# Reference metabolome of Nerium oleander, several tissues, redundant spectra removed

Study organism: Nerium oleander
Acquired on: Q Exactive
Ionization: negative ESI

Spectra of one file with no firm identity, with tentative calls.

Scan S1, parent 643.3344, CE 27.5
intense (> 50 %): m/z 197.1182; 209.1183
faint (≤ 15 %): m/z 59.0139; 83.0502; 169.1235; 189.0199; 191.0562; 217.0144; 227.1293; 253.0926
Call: C32H51O13-; most likely C32H52O13 as [M-H]-. No structure assigned.
Peak assignments: 253.0926 = C9H17O8- | 227.1293 = C12H19O4- | 209.1183 = C12H17O3- | 197.1182 = C11H17O3- | 191.0562 = C7H11O6- | 169.1235 = C10H17O2- | 83.0502 = C5H7O- | 59.0139 = C2H3O2-

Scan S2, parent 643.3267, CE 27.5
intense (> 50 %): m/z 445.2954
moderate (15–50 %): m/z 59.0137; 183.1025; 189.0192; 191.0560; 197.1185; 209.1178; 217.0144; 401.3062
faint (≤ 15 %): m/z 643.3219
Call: Low-mass fragments fit 59.0137 C2H3O2-.

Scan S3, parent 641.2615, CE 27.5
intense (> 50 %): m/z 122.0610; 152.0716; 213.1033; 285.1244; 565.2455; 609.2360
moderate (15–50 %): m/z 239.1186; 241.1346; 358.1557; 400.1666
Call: Tentatively Ep-PxB-6, C=CC1=C(C)C(=Cc2[nH]c(C3c4[nH]c(Cc5[nH]c(C=O)c(C)c5CCO)c(C)c4C(=O)C3C(=O)OC)c(CCC(=O)O)c2C)NC1=O or a related isomer (C35H38N4O8, [M-H]-). Class: Tetrapyrroles and derivatives.
Possible structures for C35H38N4O8 [M-H]- (probability): Ep-PxB-6, C=CC1=C(C)C(=Cc2[nH]c(C3c4[nH]c(Cc5[nH]c(C=O)c(C)c5CCO)c(C)c4C(=O)C3C(=O)OC)c(CCC(=O)O)c2C)NC1=O, p=0.26 | not listed, p=0.74
Peak assignments: 609.2360 = C34H33N4O7- | 565.2455 = C33H33N4O5- | 400.1666 = C24H22N3O3- | 358.1557 = C22H20N3O2- | 285.1244 = C16H17N2O3- | 241.1346 = C15H17N2O- | 239.1186 = C15H15N2O- | 213.1033 = C13H13N2O- | 152.0716 = C8H10NO2- | 122.0610 = C7H8NO-

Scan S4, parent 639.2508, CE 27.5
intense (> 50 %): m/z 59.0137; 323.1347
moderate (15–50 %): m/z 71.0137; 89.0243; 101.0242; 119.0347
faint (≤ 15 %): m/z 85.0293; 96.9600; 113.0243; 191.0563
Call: Tentative composition C27H43O17-.
Peak assignments: 323.1347 = C13H23O9- | 191.0563 = C7H11O6- | 119.0347 = C4H7O4- | 113.0243 = C5H5O3- | 101.0242 = C4H5O3- | 89.0243 = C3H5O3- | 85.0293 = C4H5O2- | 71.0137 = C3H3O2- | 59.0137 = C2H3O2-

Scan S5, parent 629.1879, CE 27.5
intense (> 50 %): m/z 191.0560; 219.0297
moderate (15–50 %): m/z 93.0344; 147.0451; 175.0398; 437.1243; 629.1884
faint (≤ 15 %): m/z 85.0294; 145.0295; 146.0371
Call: Low-mass fragments fit 93.0344 C6H5O-, 85.0294 C4H5O2-. Often a marker: 93.0344 (phenolate); isomers are possible. Formula candidates: C31H33O14- (100% of fragment height).

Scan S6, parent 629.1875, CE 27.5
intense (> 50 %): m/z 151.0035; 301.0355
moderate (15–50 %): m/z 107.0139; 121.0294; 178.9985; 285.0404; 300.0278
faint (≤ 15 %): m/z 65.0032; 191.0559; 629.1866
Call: C31H33O14-; most likely C31H34O14 as [M-H]-. No structure assigned.
Possible structures for C31H34O14 [M-H]- (probability): CC(C)(O)C1CC=C(C(=O)OCC2OC(Oc3ccc(-c4oc5cc(O)cc(O)c5c(=O)c4O)cc3O)C(O)C(O)C2O)CC1, p=0.21 | Cypellogin A, CC(C)(O)C1CC=C(C(=O)OCC2OC(Oc3c(-c4ccc(O)c(O)c4)oc4cc(O)cc(O)c4c3=O)C(O)C(O)C2O)CC1, p=0.09 | not listed, p=0.70
Peak assignments: 629.1866 = C31H33O14- precursor | 301.0355 = C15H9O7- | 300.0278 = C15H8O7-• | 285.0404 = C15H9O6- | 191.0559 = C7H11O6- | 121.0294 = C7H5O2- | 65.0032 = C4HO-

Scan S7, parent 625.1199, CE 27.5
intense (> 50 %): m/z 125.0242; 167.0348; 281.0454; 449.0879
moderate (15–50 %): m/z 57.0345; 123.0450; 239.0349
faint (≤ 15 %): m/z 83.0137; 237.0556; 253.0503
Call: Neutral losses: C6H8O6 to 449.0879. Formula candidates: C30H25O15- (100% of fragment height); C18H29N2O22- (100% of fragment height). Top candidate: [M-H]- of C30H26O15. If C30H25O15-: fragments: 449.0879 C24H17O9-, 281.0454 C16H9O5-, 253.0503 C15H9O4-, 237.0556 C15H9O3-, 167.0348 C8H7O4-, 125.0242 C6H5O3-, 123.0450 C7H7O2-, 83.0137 C4H3O2-, 57.0345 C3H5O-.

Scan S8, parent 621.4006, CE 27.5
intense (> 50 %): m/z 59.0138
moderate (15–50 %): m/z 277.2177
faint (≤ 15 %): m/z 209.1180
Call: Low-mass fragments fit 59.0138 C2H3O2-. Formula candidates: C36H53N4O5- (91% of fragment height).

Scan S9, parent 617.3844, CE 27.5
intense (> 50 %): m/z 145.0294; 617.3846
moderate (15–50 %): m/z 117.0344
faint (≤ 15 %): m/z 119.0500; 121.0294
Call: Tentatively 3-O-E-p-coumaroyl alphitolic acid, C=C(C)C1CCC2(C(=O)O)CCC3(C)C(CCC4C5(C)CC(O)C(OC(=O)C=Cc6ccc(O)cc6)C(C)(C)C5CCC43C)C12 or a related isomer (C39H54O6, [M-H]-). Class: Prenol lipids.
Possible structures for C39H54O6 [M-H]- (probability): 3-O-cis-Coumaroylmaslinic acid, CC1(C)CCC2(C(=O)O)CCC3(C)C(=CCC4C5(C)CC(O)C(OC(=O)C=Cc6ccc(O)cc6)C(C)(C)C5CCC43C)C2C1, p=0.10 | CC1CCC2(C(=O)O)CCC3(C)C(=CCC4C5(C)CC(O)C(OC(=O)C=Cc6ccc(O)cc6)C(C)(C)C5CCC43C)C2C1C, p=0.05 | 3-O-E-p-coumaroyl alphitolic acid, C=C(C)C1CCC2(C(=O)O)CCC3(C)C(CCC4C5(C)CC(O)C(OC(=O)C=Cc6ccc(O)cc6)C(C)(C)C5CCC43C)C12, p=0.05 | CC1CC(C(=O)O)C2CCC3(C)C(=CCC4C5(C)CC(O)C(OC(=O)C=Cc6ccc(O)cc6)C(C)(C)C5CCC43C)C2C1C, p=0.04 | not listed, p=0.76
Peak assignments: 617.3846 = C39H53O6- precursor | 145.0294 = C9H5O2- | 119.0500 = C8H7O- | 117.0344 = C8H5O-

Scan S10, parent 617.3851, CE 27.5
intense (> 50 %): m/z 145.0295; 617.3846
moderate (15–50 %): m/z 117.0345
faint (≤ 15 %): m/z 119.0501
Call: Tentatively 3-O-E-p-coumaroyl alphitolic acid, C=C(C)C1CCC2(C(=O)O)CCC3(C)C(CCC4C5(C)CC(O)C(OC(=O)C=Cc6ccc(O)cc6)C(C)(C)C5CCC43C)C12 or a related isomer (C39H54O6, [M-H]-). Class: Prenol lipids.
Possible structures for C39H54O6 [M-H]- (probability): 3-O-cis-Coumaroylmaslinic acid, CC1(C)CCC2(C(=O)O)CCC3(C)C(=CCC4C5(C)CC(O)C(OC(=O)C=Cc6ccc(O)cc6)C(C)(C)C5CCC43C)C2C1, p=0.10 | CC1CCC2(C(=O)O)CCC3(C)C(=CCC4C5(C)CC(O)C(OC(=O)C=Cc6ccc(O)cc6)C(C)(C)C5CCC43C)C2C1C, p=0.05 | 3-O-E-p-coumaroyl alphitolic acid, C=C(C)C1CCC2(C(=O)O)CCC3(C)C(CCC4C5(C)CC(O)C(OC(=O)C=Cc6ccc(O)cc6)C(C)(C)C5CCC43C)C12, p=0.05 | CC1CC(C(=O)O)C2CCC3(C)C(=CCC4C5(C)CC(O)C(OC(=O)C=Cc6ccc(O)cc6)C(C)(C)C5CCC43C)C2C1C, p=0.04 | not listed, p=0.76
Peak assignments: 617.3846 = C39H53O6- precursor | 145.0295 = C9H5O2- | 119.0501 = C8H7O- | 117.0345 = C8H5O-

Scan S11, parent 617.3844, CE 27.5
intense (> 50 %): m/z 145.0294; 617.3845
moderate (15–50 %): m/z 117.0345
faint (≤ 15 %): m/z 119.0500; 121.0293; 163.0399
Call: Tentatively 3-O-E-p-coumaroyl alphitolic acid, C=C(C)C1CCC2(C(=O)O)CCC3(C)C(CCC4C5(C)CC(O)C(OC(=O)C=Cc6ccc(O)cc6)C(C)(C)C5CCC43C)C12 or a related isomer (C39H54O6, [M-H]-).
Possible structures for C39H54O6 [M-H]- (probability): 3-O-cis-Coumaroylmaslinic acid, CC1(C)CCC2(C(=O)O)CCC3(C)C(=CCC4C5(C)CC(O)C(OC(=O)C=Cc6ccc(O)cc6)C(C)(C)C5CCC43C)C2C1, p=0.10 | CC1CCC2(C(=O)O)CCC3(C)C(=CCC4C5(C)CC(O)C(OC(=O)C=Cc6ccc(O)cc6)C(C)(C)C5CCC43C)C2C1C, p=0.05 | 3-O-E-p-coumaroyl alphitolic acid, C=C(C)C1CCC2(C(=O)O)CCC3(C)C(CCC4C5(C)CC(O)C(OC(=O)C=Cc6ccc(O)cc6)C(C)(C)C5CCC43C)C12, p=0.05 | CC1CC(C(=O)O)C2CCC3(C)C(=CCC4C5(C)CC(O)C(OC(=O)C=Cc6ccc(O)cc6)C(C)(C)C5CCC43C)C2C1C, p=0.04 | not listed, p=0.76
Peak assignments: 617.3845 = C39H53O6- precursor | 145.0294 = C9H5O2- | 119.0500 = C8H7O- | 117.0345 = C8H5O-

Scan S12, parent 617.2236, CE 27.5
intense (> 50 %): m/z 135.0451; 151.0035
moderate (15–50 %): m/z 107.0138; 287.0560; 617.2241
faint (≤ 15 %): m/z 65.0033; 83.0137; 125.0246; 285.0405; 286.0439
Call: Tentative composition C31H37O13-.
Peak assignments: 617.2241 = C31H37O13- precursor | 287.0560 = C15H11O6- | 285.0405 = C15H9O6- | 135.0451 = C8H7O2- | 125.0246 = C6H5O3- | 83.0137 = C4H3O2- | 65.0033 = C4HO-

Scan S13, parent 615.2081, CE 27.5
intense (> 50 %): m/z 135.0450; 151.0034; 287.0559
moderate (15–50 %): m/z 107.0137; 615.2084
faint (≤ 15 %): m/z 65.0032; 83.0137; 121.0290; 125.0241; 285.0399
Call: Formula candidates: C31H35O13- (93% of fragment height); C32H31N4O9- (93% of fragment height). Top candidate: [M-H]- of C31H36O13. If C31H35O13-: peaks explained: 287.0559 C15H11O6-, 285.0399 C15H9O6-, 135.0450 C8H7O2-, 125.0241 C6H5O3-, 83.0137 C4H3O2-, 65.0032 C4HO-.

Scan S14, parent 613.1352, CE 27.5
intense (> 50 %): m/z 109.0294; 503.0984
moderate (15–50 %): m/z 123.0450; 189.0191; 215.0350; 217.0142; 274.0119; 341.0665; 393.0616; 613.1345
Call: C33H25O12-; most likely C33H26O12 as [M-H]-. No structure assigned.
Peak assignments: 613.1345 = C33H25O12- precursor | 503.0984 = C27H19O10- | 393.0616 = C21H13O8- | 341.0665 = C18H13O7- | 215.0350 = C12H7O4- | 123.0450 = C7H7O2- | 109.0294 = C6H5O2-

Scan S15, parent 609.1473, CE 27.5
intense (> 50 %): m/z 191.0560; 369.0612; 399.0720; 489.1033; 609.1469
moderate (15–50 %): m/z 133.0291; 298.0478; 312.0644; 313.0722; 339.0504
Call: Likely Luteolin 6-C-glucoside 8-C-arabinoside, O=c1cc(-c2ccc(O)c(O)c2)oc2c(C3OC(CO)C(O)C(O)C3O)c(O)c(C3OC(CO)C(O)C(O)C3O)c(O)c12 or a close isomer (C27H30O16, [M-H]-).
Possible structures for C27H30O16 [M-H]- (probability): Luteolin 6-C-glucoside 8-C-arabinoside, O=c1cc(-c2ccc(O)c(O)c2)oc2c(C3OC(CO)C(O)C(O)C3O)c(O)c(C3OC(CO)C(O)C(O)C3O)c(O)c12, p=0.26 | not listed, p=0.74
Peak assignments: 609.1469 = C27H29O16- precursor | 489.1033 = C23H21O12- | 399.0720 = C20H15O9- | 369.0612 = C19H13O8- | 339.0504 = C18H11O7- | 313.0722 = C17H13O6- | 312.0644 = C17H12O6-• | 298.0478 = C16H10O6-• | 191.0560 = C7H11O6- | 133.0291 = C8H5O2-

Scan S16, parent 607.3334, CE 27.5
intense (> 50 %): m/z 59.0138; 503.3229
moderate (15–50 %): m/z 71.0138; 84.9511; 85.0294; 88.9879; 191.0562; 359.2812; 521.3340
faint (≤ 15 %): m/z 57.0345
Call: C29H51O13-; most likely C29H52O13 as [M-H]-. No structure assigned.
Peak assignments: 521.3340 = C26H49O10- | 503.3229 = C26H47O9- | 359.2812 = C20H39O5- | 191.0562 = C7H11O6- | 88.9879 = C2HO4- | 85.0294 = C4H5O2- | 71.0138 = C3H3O2- | 59.0138 = C2H3O2- | 57.0345 = C3H5O-

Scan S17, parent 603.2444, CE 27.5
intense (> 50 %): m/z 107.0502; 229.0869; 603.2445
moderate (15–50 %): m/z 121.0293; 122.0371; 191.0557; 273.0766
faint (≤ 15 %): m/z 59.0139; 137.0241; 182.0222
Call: Tentative composition C31H39O12-.
Peak assignments: 603.2445 = C31H39O12- precursor | 273.0766 = C15H13O5- | 229.0869 = C14H13O3- | 191.0557 = C7H11O6- | 137.0241 = C7H5O3- | 122.0371 = C7H6O2-• | 121.0293 = C7H5O2- | 107.0502 = C7H7O- | 59.0139 = C2H3O2-

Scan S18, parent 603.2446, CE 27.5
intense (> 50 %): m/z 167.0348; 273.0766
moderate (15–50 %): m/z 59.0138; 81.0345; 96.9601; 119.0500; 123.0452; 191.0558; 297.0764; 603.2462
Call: Tentative composition C31H39O12-.
Peak assignments: 603.2462 = C31H39O12- precursor | 297.0764 = C17H13O5- | 273.0766 = C15H13O5- | 191.0558 = C7H11O6- | 167.0348 = C8H7O4- | 123.0452 = C7H7O2- | 119.0500 = C8H7O- | 81.0345 = C5H5O- | 59.0138 = C2H3O2-

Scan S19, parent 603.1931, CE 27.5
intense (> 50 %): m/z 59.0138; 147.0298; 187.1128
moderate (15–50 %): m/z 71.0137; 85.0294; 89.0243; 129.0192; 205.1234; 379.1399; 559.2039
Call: C26H35O16-; most likely C26H36O16 as [M-H]-. No structure assigned.
Peak assignments: 559.2039 = C25H35O14- | 379.1399 = C19H23O8- | 205.1234 = C13H17O2- | 187.1128 = C13H15O- | 147.0298 = C5H7O5- | 129.0192 = C5H5O4- | 89.0243 = C3H5O3- | 85.0294 = C4H5O2- | 71.0137 = C3H3O2- | 59.0138 = C2H3O2-

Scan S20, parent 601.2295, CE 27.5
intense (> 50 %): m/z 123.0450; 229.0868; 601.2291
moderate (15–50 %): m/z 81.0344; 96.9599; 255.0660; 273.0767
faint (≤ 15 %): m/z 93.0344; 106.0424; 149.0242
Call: Low-mass fragments fit 123.0450 C7H7O2-, 93.0344 C6H5O-, 81.0344 C5H5O-. Formula candidates: C31H37O12- (92% of fragment height); C32H33N4O8- (92% of fragment height).

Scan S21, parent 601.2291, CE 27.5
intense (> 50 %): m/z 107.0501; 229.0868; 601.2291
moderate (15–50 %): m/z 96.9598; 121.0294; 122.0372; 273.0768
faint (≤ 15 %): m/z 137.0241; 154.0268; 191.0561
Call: Formula candidates: C31H37O12- (88% of fragment height); C32H33N4O8- (88% of fragment height). Top candidate: [M-H]- of C31H38O12. If C31H37O12-: fragments: 273.0768 C15H13O5-, 229.0868 C14H13O3-, 191.0561 C7H11O6-, 137.0241 C7H5O3-, 121.0294 C7H5O2-, 107.0501 C7H7O-.

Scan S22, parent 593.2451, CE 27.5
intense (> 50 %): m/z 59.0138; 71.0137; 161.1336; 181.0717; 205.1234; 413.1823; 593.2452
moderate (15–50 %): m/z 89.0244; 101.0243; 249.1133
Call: Neutral losses: C6H12O6 to 413.1823. Formula candidates: C33H35F2N2O6- (100% of fragment height); C26H41O15- (98% of fragment height). Top candidate: [M-H]- of C33H36F2N2O6. If C33H35F2N2O6-: fragments: 413.1823 C27H23F2N2-, 181.0717 C6H13O6-, 101.0243 C4H5O3-, 89.0244 C3H5O3-, 71.0137 C3H3O2-, 59.0138 C2H3O2-.

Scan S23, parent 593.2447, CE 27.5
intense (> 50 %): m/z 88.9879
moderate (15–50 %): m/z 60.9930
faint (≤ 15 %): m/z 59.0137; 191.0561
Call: Formula candidates: C26H41O15- (95% of fragment height); C27H37N4O11- (100% of fragment height); C27H45O10S2- (100% of fragment height). If C26H41O15-: fragments: 191.0561 C7H11O6-, 88.9879 C2HO4-, 60.9930 CHO3-, 59.0137 C2H3O2-.

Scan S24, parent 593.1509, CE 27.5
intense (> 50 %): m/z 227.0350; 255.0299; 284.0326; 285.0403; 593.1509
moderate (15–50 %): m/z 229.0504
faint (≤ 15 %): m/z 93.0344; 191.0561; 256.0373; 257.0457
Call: Tentatively kaempferol-3-O-rutinoside, CC1OC(OCC2OC(Oc3c(-c4ccc(O)cc4)oc4cc(O)cc(O)c4c3=O)C(O)C(O)C2O)C(O)C(O)C1O or a related isomer (C27H30O15, [M-H]-). Class: Flavonoids.
Possible structures for C27H30O15 [M-H]- (probability): kaempferol-3-O-rutinoside, CC1OC(OCC2OC(Oc3c(-c4ccc(O)cc4)oc4cc(O)cc(O)c4c3=O)C(O)C(O)C2O)C(O)C(O)C1O, p=0.67 | Kaempferol-3-O-glucoside-3''-rhamnoside, CC1OC(OC2C(O)C(CO)OC(Oc3c(-c4ccc(O)cc4)oc4cc(O)cc(O)c4c3=O)C2O)C(O)C(O)C1O, p=0.03 | Kaempferol-7-O-neohesperidoside, CC1OC(OC2C(Oc3c(-c4ccc(O)cc4)oc4cc(O)cc(O)c4c3=O)OC(CO)C(O)C2O)C(O)C(O)C1O, p=0.03 | not listed, p=0.27
Peak assignments: 593.1509 = C27H29O15- precursor | 285.0403 = C15H9O6- | 284.0326 = C15H8O6-• | 257.0457 = C14H9O5- | 229.0504 = C13H9O4- | 227.0350 = C13H7O4- | 191.0561 = C7H11O6- | 93.0344 = C6H5O-

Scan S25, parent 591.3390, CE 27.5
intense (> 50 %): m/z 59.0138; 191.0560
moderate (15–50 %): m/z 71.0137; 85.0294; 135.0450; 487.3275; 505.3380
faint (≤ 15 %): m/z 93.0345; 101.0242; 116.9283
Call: C29H51O12-; most likely C29H52O12 as [M-H]-. No structure assigned.
Peak assignments: 505.3380 = C26H49O9- | 487.3275 = C26H47O8- | 191.0560 = C7H11O6- | 135.0450 = C8H7O2- | 101.0242 = C4H5O3- | 93.0345 = C6H5O- | 85.0294 = C4H5O2- | 71.0137 = C3H3O2- | 59.0138 = C2H3O2-

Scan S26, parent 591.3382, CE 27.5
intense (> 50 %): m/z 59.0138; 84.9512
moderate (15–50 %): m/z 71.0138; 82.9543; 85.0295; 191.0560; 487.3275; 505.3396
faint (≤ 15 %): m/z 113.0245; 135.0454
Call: C29H51O12-; most likely C29H52O12 as [M-H]-. No structure assigned.
Peak assignments: 505.3396 = C26H49O9- | 487.3275 = C26H47O8- | 191.0560 = C7H11O6- | 135.0454 = C8H7O2- | 113.0245 = C5H5O3- | 85.0295 = C4H5O2- | 71.0138 = C3H3O2- | 59.0138 = C2H3O2-

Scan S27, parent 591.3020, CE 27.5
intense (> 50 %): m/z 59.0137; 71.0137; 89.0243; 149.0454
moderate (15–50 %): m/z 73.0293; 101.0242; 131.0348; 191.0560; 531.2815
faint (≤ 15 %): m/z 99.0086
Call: C28H47O13-; most likely C26H44O11 as [M+CH3COO]-. No structure assigned.
Peak assignments: 531.2815 = C26H43O11- | 191.0560 = C7H11O6- | 149.0454 = C5H9O5- | 131.0348 = C5H7O4- | 101.0242 = C4H5O3- | 99.0086 = C4H3O3- | 89.0243 = C3H5O3- | 73.0293 = C3H5O2- | 71.0137 = C3H3O2- | 59.0137 = C2H3O2-

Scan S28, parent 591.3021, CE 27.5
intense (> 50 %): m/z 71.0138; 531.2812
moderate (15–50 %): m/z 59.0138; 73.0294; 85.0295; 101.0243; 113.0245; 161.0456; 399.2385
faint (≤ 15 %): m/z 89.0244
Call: C28H47O13-; most likely C26H44O11 as [M+CH3COO]-. No structure assigned.
Peak assignments: 531.2812 = C26H43O11- | 399.2385 = C21H35O7- | 161.0456 = C6H9O5- | 113.0245 = C5H5O3- | 101.0243 = C4H5O3- | 89.0244 = C3H5O3- | 85.0295 = C4H5O2- | 73.0294 = C3H5O2- | 71.0138 = C3H3O2- | 59.0138 = C2H3O2-

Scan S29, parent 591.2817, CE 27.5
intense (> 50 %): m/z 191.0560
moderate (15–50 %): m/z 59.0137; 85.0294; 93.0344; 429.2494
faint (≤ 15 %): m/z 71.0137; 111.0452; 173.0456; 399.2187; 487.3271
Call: Tentative composition C31H43O11-.
Peak assignments: 429.2494 = C22H37O8- | 399.2187 = C24H31O5- | 191.0560 = C7H11O6- | 173.0456 = C7H9O5- | 111.0452 = C6H7O2- | 93.0344 = C6H5O- | 85.0294 = C4H5O2- | 71.0137 = C3H3O2- | 59.0137 = C2H3O2-

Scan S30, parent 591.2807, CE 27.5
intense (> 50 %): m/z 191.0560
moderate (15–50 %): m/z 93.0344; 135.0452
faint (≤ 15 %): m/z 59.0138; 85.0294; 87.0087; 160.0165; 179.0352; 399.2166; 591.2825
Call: Tentative composition C31H43O11-.
Peak assignments: 591.2825 = C31H43O11- precursor | 399.2166 = C24H31O5- | 191.0560 = C7H11O6- | 179.0352 = C9H7O4- | 135.0452 = C8H7O2- | 93.0344 = C6H5O- | 87.0087 = C3H3O3- | 85.0294 = C4H5O2- | 59.0138 = C2H3O2-

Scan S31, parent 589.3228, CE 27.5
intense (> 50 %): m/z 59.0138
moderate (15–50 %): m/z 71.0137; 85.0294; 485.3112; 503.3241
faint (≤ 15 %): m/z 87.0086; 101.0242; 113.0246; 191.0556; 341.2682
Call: C29H49O12-; most likely C29H50O12 as [M-H]-. No structure assigned.
Peak assignments: 485.3112 = C26H45O8- | 341.2682 = C20H37O4- | 191.0556 = C7H11O6- | 113.0246 = C5H5O3- | 101.0242 = C4H5O3- | 87.0086 = C3H3O3- | 85.0294 = C4H5O2- | 71.0137 = C3H3O2- | 59.0138 = C2H3O2-

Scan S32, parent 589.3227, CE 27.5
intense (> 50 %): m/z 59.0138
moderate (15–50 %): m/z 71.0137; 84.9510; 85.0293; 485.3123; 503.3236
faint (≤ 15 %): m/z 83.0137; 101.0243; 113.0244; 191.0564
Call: C29H49O12-; most likely C29H50O12 as [M-H]-. No structure assigned.
Peak assignments: 503.3236 = C26H47O9- | 485.3123 = C26H45O8- | 191.0564 = C7H11O6- | 113.0244 = C5H5O3- | 101.0243 = C4H5O3- | 85.0293 = C4H5O2- | 83.0137 = C4H3O2- | 71.0137 = C3H3O2- | 59.0138 = C2H3O2-

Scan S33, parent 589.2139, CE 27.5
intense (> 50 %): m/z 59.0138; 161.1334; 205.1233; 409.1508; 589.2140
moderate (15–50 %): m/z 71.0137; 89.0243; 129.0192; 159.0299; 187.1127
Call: Neutral losses: C6H12O6 to 409.1508. Formula candidates: C26H37O15- (100% of fragment height); C27H33N4O11- (100% of fragment height). If C26H37O15-: peaks explained: 409.1508 C20H25O9-, 205.1233 C13H17O2-, 187.1127 C13H15O-, 161.1334 C12H17-, 159.0299 C6H7O5-, 129.0192 C5H5O4-, 89.0243 C3H5O3-, 71.0137 C3H3O2-, 59.0138 C2H3O2-.

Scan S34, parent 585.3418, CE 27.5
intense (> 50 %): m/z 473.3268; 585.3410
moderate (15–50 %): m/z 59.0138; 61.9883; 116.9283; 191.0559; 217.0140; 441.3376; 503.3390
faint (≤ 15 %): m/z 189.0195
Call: Tentative composition C34H49O8-.
Peak assignments: 585.3410 = C34H49O8- precursor | 503.3390 = C30H47O6- | 473.3268 = C29H45O5- | 441.3376 = C29H45O3- | 191.0559 = C7H11O6- | 59.0138 = C2H3O2-
